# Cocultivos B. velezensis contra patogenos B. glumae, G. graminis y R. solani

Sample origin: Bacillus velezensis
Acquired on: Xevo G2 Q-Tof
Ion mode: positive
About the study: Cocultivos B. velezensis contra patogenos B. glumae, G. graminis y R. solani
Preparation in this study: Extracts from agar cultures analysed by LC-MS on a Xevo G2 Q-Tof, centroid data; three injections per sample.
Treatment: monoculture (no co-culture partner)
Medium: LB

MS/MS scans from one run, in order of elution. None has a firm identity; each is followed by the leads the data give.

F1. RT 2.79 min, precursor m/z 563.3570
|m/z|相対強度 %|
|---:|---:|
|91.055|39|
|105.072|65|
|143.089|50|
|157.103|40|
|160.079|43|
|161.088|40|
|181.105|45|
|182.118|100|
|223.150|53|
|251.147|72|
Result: Small ions: 91.055 C7H7+. Often a marker: 91.055 (benzyl or tropylium); isomers are possible. No confident formula. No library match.

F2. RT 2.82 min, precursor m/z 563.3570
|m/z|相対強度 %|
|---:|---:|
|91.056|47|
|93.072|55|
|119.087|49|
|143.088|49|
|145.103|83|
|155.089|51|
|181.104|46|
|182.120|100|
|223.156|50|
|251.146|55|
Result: No confident formula. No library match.

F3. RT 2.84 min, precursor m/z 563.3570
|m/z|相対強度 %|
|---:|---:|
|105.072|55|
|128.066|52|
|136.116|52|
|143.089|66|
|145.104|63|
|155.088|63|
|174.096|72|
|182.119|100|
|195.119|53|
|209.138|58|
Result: No confident formula. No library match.

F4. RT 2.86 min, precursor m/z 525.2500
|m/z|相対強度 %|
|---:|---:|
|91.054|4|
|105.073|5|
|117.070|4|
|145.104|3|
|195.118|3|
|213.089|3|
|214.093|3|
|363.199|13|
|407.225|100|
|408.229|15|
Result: Ion formula probably C28H38NaO8+.
Candidates for C28H38O8 [M+Na]+, with the chance of each: 7-O-succinyl macrolactin A, CC1CCCC=CC=CC(O)CC(O)CC=CC=CC(OC(=O)CCC(=O)O)CC=CC=CC(=O)O1 0.12 | other 0.88
Assigned peaks: 407.225 C26H31O4+ loss of C2H7NaO4 | 363.199 C24H27O3+ loss of C4H11NaO5 | 117.070 C9H9+

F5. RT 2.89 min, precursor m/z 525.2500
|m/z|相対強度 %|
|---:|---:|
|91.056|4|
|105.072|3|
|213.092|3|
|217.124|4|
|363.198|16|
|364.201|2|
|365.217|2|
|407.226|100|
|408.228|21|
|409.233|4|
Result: Ion formula probably C28H38NaO8+.
Candidates for C28H38O8 [M+Na]+, with the chance of each: 7-O-succinyl macrolactin A, CC1CCCC=CC=CC(O)CC(O)CC=CC=CC(OC(=O)CCC(=O)O)CC=CC=CC(=O)O1 0.12 | other 0.88
Assigned peaks: 407.226 C26H31O4+ loss of C2H7NaO4 | 363.198 C24H27O3+ loss of C4H11NaO5

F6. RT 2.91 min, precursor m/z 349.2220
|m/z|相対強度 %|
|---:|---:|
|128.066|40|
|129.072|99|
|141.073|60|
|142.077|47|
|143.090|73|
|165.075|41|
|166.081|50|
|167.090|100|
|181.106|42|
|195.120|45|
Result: No confident formula. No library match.

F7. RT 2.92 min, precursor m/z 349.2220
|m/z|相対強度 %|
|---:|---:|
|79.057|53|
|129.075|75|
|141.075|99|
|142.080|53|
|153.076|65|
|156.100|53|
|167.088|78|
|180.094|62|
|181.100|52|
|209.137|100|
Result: No confident formula. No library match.

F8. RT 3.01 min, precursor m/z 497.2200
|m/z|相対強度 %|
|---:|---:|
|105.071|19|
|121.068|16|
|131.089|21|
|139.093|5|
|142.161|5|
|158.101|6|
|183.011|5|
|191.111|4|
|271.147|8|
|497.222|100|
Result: Small ions: 105.071 C8H9+. No confident formula. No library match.
